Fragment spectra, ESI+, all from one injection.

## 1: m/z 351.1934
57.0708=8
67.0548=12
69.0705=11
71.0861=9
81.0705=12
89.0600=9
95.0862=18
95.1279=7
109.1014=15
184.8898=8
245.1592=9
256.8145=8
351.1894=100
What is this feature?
Best ion formula, uncertain: C18H32KO4+. This ion alone may not settle the call. tR 1394 s.
Annotated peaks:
109.1014 C8H13+
95.0862 C7H11+
81.0705 C6H9+
71.0861 C5H11+
69.0705 C5H9+
67.0548 C5H7+
57.0708 C4H9+

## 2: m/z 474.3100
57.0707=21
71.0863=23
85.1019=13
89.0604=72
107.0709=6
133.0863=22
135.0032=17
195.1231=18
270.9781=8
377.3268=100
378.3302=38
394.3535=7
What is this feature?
[M+NH4]+ of C21H44O8S; a weak lead is CCCCCCCCCCCCCOCCOCCOCCOCCOS(=O)(=O)O or something close to it. tR 1395 s.
Annotated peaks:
377.3268 C21H45O5+ loss of H3NO3S
195.1231 C8H19O5+
133.0863 C6H13O3+
107.0709 C4H11O3+
89.0604 C4H9O2+
85.1019 C6H13+
71.0863 C5H11+
57.0707 C4H9+
Chance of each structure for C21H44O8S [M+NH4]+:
CCCCCCCCCCCCCOCCOCCOCCOCCOS(=O)(=O)O, p=52%
none of these, p=48%

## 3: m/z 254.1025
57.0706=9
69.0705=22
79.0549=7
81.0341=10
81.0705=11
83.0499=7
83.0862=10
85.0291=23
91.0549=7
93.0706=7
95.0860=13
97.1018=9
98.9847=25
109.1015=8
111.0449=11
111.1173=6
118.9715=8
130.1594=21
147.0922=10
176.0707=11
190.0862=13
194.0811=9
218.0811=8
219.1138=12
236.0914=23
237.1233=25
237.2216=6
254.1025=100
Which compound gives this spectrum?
Best ion formula, uncertain: C12H16NO5+. tR 1395 s.
Annotated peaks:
254.1025 precursor
194.0811 C10H12NO3+ loss of C2H4O2
190.0862 C11H12NO2+ loss of CH2O2 + H2O
176.0707 C10H10NO2+ loss of C2H6O3
111.0449 C6H7O2+
109.1015 C8H13+
97.1018 C7H13+
95.0860 C7H11+
93.0706 C7H9+
91.0549 C7H7+
85.0291 C4H5O2+
83.0862 C6H11+
83.0499 C5H7O+
81.0705 C6H9+
81.0341 C5H5O+
79.0549 C6H7+
69.0705 C5H9+
57.0706 C4H9+

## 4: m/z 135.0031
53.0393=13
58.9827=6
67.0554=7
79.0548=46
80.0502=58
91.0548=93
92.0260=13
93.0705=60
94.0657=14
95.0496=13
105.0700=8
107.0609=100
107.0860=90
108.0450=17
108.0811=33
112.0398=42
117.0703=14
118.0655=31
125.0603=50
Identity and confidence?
Formula: undetermined. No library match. tR 1396 s.

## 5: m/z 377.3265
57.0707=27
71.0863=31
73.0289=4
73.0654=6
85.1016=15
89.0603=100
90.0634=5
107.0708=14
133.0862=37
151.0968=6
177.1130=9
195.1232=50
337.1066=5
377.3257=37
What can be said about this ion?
[M+H]+ of C21H44O5; a weak lead is 2-[2-[2-(2-tridecoxyethoxy)ethoxy]ethoxy]ethanol, CCCCCCCCCCCCCOCCOCCOCCOCCO or something close to it. tR 1396 s.
Annotated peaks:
377.3257 precursor
195.1232 C8H19O5+
151.0968 C6H15O4+
107.0708 C4H11O3+
85.1016 C6H13+
73.0654 C4H9O+
73.0289 C3H5O2+
71.0863 C5H11+
57.0707 C4H9+
Chance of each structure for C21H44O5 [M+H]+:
2-[2-[2-(2-tridecoxyethoxy)ethoxy]ethoxy]ethanol, CCCCCCCCCCCCCOCCOCCOCCOCCO, p=45%
none of these, p=55%

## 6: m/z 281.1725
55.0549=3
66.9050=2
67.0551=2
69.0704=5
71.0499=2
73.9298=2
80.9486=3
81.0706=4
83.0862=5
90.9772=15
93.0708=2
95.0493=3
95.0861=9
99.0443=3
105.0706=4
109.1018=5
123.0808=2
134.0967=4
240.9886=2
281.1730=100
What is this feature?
Likely formula C14H26O4 ([M+Na]+, ion C14H26NaO4+). This ion alone may not settle the call. tR 1397 s.
Annotated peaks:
281.1730 precursor
123.0808 C8H11O+
109.1018 C8H13+
105.0706 C8H9+
99.0443 C5H7O2+
95.0861 C7H11+
95.0493 C6H7O+
93.0708 C7H9+
83.0862 C6H11+
81.0706 C6H9+
71.0499 C4H7O+
69.0704 C5H9+
67.0551 C5H7+
55.0549 C4H7+

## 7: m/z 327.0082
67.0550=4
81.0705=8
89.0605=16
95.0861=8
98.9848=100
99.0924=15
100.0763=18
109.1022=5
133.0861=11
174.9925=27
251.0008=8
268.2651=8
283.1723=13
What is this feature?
Composition C9H19Cl3O4P+; not identified further. tR 1398 s.

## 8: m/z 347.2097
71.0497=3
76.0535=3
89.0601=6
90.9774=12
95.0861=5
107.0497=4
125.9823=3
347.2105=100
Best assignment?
Composition C21H28N2NaO+; not identified further. This ion alone may not settle the call. tR 1399 s.

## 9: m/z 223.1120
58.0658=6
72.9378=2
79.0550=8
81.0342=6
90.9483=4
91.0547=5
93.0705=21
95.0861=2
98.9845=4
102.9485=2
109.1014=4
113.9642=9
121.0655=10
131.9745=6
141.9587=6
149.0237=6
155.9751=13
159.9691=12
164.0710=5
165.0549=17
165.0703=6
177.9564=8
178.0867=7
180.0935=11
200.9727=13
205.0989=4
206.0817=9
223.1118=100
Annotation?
Best ion formula, uncertain: C16H15O+. This spectrum alone may not be enough to confirm it. tR 1399 s.

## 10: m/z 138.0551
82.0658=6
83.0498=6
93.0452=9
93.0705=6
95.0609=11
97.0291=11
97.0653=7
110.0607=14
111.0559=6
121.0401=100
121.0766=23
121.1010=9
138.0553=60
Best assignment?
Best ion formula, uncertain: C7H8NO2+. A better scan would help confirm this. Much of the strong signal is not assigned to this ion. tR 1400 s.

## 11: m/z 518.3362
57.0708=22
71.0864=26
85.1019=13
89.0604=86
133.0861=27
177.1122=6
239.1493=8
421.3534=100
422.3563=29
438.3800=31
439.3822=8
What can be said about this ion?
[M+NH4]+ of C23H48O9S; a weak lead is CCCCCCCCCCCCCOCCOCCOCCOCCOCCOS(=O)(=O)O or something close to it. tR 1400 s.
Annotated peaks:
421.3534 C23H49O6+ loss of H3NO3S
239.1493 C10H23O6+
177.1122 C8H17O4+
133.0861 C6H13O3+
89.0604 C4H9O2+
85.1019 C6H13+
71.0864 C5H11+
57.0708 C4H9+
Chance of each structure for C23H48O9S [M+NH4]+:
CCCCCCCCCCCCCOCCOCCOCCOCCOCCOS(=O)(=O)O, p=66%
none of these, p=34%

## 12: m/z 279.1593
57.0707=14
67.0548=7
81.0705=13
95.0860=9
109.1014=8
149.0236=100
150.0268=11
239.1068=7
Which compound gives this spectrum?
Likely formula C16H22O4 ([M+H]+, ion C16H23O4+). tR 1400 s.
Annotated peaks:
149.0236 C8H5O3+
109.1014 C8H13+
95.0860 C7H11+
81.0705 C6H9+
67.0548 C5H7+
57.0707 C4H9+
Chance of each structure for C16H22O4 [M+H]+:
Dibutyl phthalate, CCCCOC(=O)c1ccccc1C(=O)OCCCC, p=30%
Diisobutyl phthalate, CC(C)COC(=O)c1ccccc1C(=O)OCC(C)C, p=8%
none of these, p=62%

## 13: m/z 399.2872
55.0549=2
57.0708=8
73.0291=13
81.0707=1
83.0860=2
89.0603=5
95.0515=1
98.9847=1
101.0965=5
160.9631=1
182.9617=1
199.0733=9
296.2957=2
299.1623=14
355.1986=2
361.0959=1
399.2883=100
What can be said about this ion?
By mass alone: 101.0965 C6H13O+, 89.0603 C4H9O2+, 83.0860 C6H11+, 81.0707 C6H9+, 73.0291 C3H5O2+, 55.0549 C4H7+. Commonly read as 89.0603 (polyethylene glycol unit), though other structures fit. Formula candidates: C24H40NaO3+ 0.44. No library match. tR 1401 s.

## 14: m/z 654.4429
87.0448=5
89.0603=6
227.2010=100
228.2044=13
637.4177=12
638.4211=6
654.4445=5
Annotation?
Likely formula C32H60O12 ([M+NH4]+, ion C32H64NO12+). tR 1401 s.
Annotated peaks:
654.4445 precursor
637.4177 C32H61O12+ loss of NH3
227.2010 C14H27O2+
89.0603 C4H9O2+
87.0448 C4H7O2+
Chance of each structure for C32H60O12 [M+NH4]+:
CCCCCCCCCCCC(=O)OCCOCCOCCOCCOCCOCCOCCOC(=O)CCCCC(=O)O, p=10%
CCCCCCCCCCCC(=O)OCCOCCOCCOCCOCCOCCOCCOC1COC2C(O)COC12 (in silico), p=3%
none of these, p=87%

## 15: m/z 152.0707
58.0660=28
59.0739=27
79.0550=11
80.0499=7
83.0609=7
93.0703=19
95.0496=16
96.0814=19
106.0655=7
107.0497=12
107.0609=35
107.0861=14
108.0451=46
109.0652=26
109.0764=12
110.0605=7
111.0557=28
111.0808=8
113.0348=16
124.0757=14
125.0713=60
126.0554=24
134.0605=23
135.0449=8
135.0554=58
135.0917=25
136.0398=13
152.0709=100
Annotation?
Composition C8H10NO2+; not identified further. tR 1403 s.

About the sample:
Organism: Cyrtopodium glutiniferum
MS platform: Q Exactive Plus
Preparation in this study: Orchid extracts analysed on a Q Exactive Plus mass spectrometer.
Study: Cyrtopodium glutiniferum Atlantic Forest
